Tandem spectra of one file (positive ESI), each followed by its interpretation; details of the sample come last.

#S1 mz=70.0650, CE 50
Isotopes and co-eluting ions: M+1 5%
70.065, 999 C4H8N+ precursor | 43.054, 10 C3H7+ | 68.049, 8
Interpretation: Composition C4H8N+; not identified further. Retention 17.3 min.

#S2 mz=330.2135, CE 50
84.081, 999 C5H10N+ | 70.065, 396 C4H8N+ | 129.102, 196 C6H13N2O+ | 130.087, 114 C6H12NO2+ | 112.087, 109 C5H10N3+ | 165.156, 96
Interpretation: Ion C14H28N5O4+, likely [M+H]+ of C14H27N5O4; structure open. Retention 17.4 min.

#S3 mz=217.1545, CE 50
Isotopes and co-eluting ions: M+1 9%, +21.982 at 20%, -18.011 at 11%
72.081, 999 C4H10N+ | 70.065, 349 C4H8N+ | 84.081, 226 C5H10N+ | 55.054, 133 C4H7+ | 203.951, 78 | 102.026, 74
Interpretation: Ion C10H21N2O3+, likely [M+H]+ of C10H20N2O3; structure open. Retention 17.4 min.
Possible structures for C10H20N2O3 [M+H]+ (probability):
  13% Valylvaline, CC(C)C(N)C(=O)NC(C(=O)O)C(C)C
  87% other

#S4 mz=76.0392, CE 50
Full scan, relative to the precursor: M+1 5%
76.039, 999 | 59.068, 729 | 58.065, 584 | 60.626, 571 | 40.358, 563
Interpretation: Best ion formula, uncertain: C2H6NO2+. Some main peaks are unassigned, so the spectrum may be mixed. Retention 17.4 min.

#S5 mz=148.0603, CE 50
84.044, 999 C4H6NO+ | 85.084, 810 | 56.050, 369 C3H6N+ | 84.081, 348 | 102.055, 234 C4H8NO2+ | 44.049, 181 C2H6N+ | 84.055, 158 | 131.089, 148 | 57.034, 144 C3H5O+ | 66.966, 141 | 76.110, 139
Interpretation: Likely glutamic acid, NC(CCC(=O)O)C(=O)O (C5H9NO4, [M+H]+). Likely class: Carboxylic acids and derivatives. The spectrum may be mixed. Retention 17.3 min.
Possible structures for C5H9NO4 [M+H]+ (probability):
  88% glutamic acid, NC(CCC(=O)O)C(=O)O
  12% other

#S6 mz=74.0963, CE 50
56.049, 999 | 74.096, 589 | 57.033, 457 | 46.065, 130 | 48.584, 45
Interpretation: Ion C4H12N+, likely [M+H]+ of C4H11N; structure open. The spectrum may be mixed. Retention 17.4 min.

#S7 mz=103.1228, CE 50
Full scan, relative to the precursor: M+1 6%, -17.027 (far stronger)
86.096, 999 C5H12N+ | 77.039, 153 | 57.053, 134 | 56.050, 110 C3H6N+ | 85.928, 105
Interpretation: Likely Cadaverine, NCCCCCN (C5H14N2, [M+H]+). Likely class: Organonitrogen compounds. Retention 17.3 min.
Possible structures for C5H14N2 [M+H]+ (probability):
  84% Cadaverine, NCCCCCN
  16% other

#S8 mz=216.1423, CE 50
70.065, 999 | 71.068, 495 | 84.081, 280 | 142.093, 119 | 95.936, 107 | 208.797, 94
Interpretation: Likely H-Pro-Val-OH, CC(C)C(NC(=O)C1CCCN1)C(=O)O or a close isomer (C10H18N2O3, [M+H]+). Likely class: Carboxylic acids and derivatives. What was isolated is the M+1 isotope of that ion. The spectrum may be mixed. Retention 17.3 min.

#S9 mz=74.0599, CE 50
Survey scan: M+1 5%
74.060, 999 C3H8NO+ precursor | 56.049, 788 C3H6N+ | 57.033, 398 C3H5O+ | 46.065, 66 C2H8N+ | 55.732, 44 | 50.067, 44 | 43.812, 43 | 65.481, 37
Interpretation: Ion C3H8NO+, likely [M+H]+ of C3H7NO; structure open. Retention 17.3 min.
Possible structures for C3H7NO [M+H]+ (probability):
  39% Aminoacetone, CC(=O)CN
  9% Propanamide, CCC(N)=O
  3% 2-aminoprop-2-en-1-ol, C=C(N)CO
  49% other

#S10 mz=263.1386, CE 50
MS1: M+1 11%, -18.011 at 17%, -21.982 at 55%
70.065, 999 C4H8N+ | 228.405, 137 | 228.436, 72 | 86.097, 70 C5H12N+ | 252.959, 41 | 63.665, 41 | 80.465, 39 | 51.506, 38 | 101.168, 35
Interpretation: Best ion formula, uncertain: C14H19N2O3+. Retention 17.4 min.
Possible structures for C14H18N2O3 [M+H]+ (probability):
  29% Prolylyphenylalanine, O=C(O)C(Cc1ccccc1)NC(=O)C1CCCN1
  71% other

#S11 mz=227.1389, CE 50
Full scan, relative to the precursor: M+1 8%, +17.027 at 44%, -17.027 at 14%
82.065, 999 C5H8N+ | 181.134, 809 C10H17N2O+ | 70.065, 547 C4H8N+ | 68.050, 457 C4H6N+ | 58.065, 386 C3H8N+ | 86.097, 331 C5H12N+ | 127.946, 322 | 81.005, 306
Interpretation: Ion C11H19N2O3+, likely [M+H]+ of C11H18N2O3; structure open. Likely class: Carboxylic acids and derivatives. Retention 17.4 min.

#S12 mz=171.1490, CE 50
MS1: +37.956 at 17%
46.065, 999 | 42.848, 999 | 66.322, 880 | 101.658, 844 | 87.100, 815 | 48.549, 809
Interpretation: Composition C9H19N2O+; not identified further. This scan alone may not settle the call. Some main peaks are unassigned, so the spectrum may be mixed. Retention 17.3 min.

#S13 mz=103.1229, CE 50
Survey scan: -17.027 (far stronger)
86.096, 999 C5H12N+ | 56.049, 173 C3H6N+ | 49.586, 155
Interpretation: Ion C5H15N2+, likely [M+H]+ of C5H14N2; structure open. Likely class: Organonitrogen compounds. Retention 17.3 min.
Possible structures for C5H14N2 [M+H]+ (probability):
  23% Dimethylaminopropylamine, CN(C)CCCN
  10% Cadaverine, NCCCCCN
  67% other

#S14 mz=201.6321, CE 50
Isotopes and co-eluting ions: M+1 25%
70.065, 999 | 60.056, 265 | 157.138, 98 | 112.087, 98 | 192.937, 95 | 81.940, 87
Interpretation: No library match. No confident formula. Retention 17.3 min.

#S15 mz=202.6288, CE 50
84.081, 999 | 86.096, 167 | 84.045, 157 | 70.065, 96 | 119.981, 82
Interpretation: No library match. No confident formula. Retention 17.4 min.

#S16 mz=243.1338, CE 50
98.096, 999 C6H12N+ | 84.081, 734 C5H10N+ | 86.096, 348 C5H12N+ | 98.060, 314 C5H8NO+ | 84.044, 220 C4H6NO+ | 226.252, 217 | 58.065, 132 C3H8N+ | 129.913, 131 | 174.893, 124 | 111.965, 115
Interpretation: Best ion formula, uncertain: C11H19N2O4+. The spectrum may be mixed. Retention 17.3 min.

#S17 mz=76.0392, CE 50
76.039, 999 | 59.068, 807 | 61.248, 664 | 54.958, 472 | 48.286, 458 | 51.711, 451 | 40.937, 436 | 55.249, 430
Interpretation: Best ion formula, uncertain: C2H6NO2+. Some main peaks are unassigned, so the spectrum may be mixed. Retention 17.3 min.

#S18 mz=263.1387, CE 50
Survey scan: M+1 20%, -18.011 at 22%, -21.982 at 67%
70.065, 999 C4H8N+ | 228.418, 216 | 86.096, 90 C5H12N+ | 71.383, 49 | 234.934, 46 | 60.774, 44 | 57.812, 42 | 70.522, 41 | 105.677, 39
Interpretation: Best ion formula, uncertain: C14H19N2O3+. Retention 17.3 min.
Possible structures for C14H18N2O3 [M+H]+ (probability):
  25% Prolylyphenylalanine, O=C(O)C(Cc1ccccc1)NC(=O)C1CCCN1
  75% other

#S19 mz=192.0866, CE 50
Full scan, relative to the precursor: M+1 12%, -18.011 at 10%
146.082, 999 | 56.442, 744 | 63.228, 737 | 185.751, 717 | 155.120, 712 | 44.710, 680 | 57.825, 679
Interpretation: Composition C7H14NO5+; not identified further. This scan alone may not settle the call. Some main peaks are unassigned, so the spectrum may be mixed. Retention 17.4 min.

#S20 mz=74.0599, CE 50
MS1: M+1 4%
74.060, 999 C3H8NO+ precursor | 56.049, 929 C3H6N+ | 57.033, 585 C3H5O+ | 46.065, 101 C2H8N+ | 59.467, 55 | 50.641, 51 | 55.435, 47 | 41.858, 46 | 51.590, 44 | 52.231, 41
Interpretation: Ion C3H8NO+, likely [M+H]+ of C3H7NO; structure open. Retention 17.3 min.
Possible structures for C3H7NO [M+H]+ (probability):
  39% Aminoacetone, CC(=O)CN
  9% Propanamide, CCC(N)=O
  3% 2-aminoprop-2-en-1-ol, C=C(N)CO
  49% other

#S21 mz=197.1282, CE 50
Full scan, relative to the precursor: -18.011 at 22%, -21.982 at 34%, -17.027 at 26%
70.065, 999 C4H8N+ | 98.060, 646 C5H8NO+ | 197.129, 422 C10H17N2O2+ precursor | 61.085, 382 | 73.065, 345 C4H9O+ | 102.122, 345
Interpretation: Ion C10H17N2O2+, likely [M+H]+ of C10H16N2O2; structure open. Retention 17.3 min.

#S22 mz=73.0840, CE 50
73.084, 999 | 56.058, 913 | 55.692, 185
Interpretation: Composition C4H10N+; not identified further. What was isolated is the M+1 isotope of that ion. Retention 17.3 min.

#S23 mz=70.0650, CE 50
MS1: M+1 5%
70.065, 999 C4H8N+ precursor | 43.054, 9 C3H7+ | 68.049, 6
Interpretation: Composition C4H8N+; not identified further. Retention 17.4 min.

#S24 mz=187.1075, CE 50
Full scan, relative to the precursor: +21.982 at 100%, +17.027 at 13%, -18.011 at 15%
70.065, 999 C4H8N+ | 84.080, 310 C5H10N+ | 133.259, 199 | 49.658, 196 | 164.511, 196 | 130.545, 173
Interpretation: Ion C8H15N2O3+, likely [M+H]+ of C8H14N2O3; structure open. Likely class: Carboxylic acids and derivatives. Retention 17.3 min.
Possible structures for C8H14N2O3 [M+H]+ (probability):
  23% Alanyl-proline, CC(N)C(=O)N1CCCC1C(=O)O
  3% H-pro-ala-oh, CC(NC(=O)C1CCCN1)C(=O)O
  74% other

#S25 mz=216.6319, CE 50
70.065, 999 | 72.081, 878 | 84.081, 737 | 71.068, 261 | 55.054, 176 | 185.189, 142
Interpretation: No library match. No confident formula. The spectrum may be mixed. Retention 17.3 min.

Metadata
Source: Escherichia coli
MS platform: Thermo Orbitrap Exploris 240
Run details: time: 2 h; dose: 4x MIC; strain: clinical isolate; material: culture supernatant
Dataset: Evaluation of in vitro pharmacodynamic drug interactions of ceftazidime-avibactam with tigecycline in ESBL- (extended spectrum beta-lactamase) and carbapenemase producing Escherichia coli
